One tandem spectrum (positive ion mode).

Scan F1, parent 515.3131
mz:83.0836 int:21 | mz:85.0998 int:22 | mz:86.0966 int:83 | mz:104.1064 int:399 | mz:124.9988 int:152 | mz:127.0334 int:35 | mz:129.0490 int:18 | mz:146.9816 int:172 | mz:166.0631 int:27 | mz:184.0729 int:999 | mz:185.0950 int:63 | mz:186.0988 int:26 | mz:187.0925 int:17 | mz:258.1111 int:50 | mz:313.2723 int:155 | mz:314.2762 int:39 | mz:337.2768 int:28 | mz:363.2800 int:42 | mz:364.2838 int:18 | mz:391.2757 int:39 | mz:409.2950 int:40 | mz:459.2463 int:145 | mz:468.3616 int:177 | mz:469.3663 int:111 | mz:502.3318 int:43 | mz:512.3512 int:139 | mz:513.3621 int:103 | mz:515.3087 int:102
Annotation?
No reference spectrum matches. Formula: undetermined. Fragments with one fitting formula: 104.1064 C5H14NO+, 86.0966 C5H12N+. Commonly read as 104.1064 (choline), though other structures fit. RT = 463 s

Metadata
Species: Homo sapiens
Instrument: maXis 4G
Preparation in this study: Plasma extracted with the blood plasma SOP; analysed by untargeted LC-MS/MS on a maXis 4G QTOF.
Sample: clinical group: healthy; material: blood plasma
Project: Nobel twin study blood plasma
MassIVE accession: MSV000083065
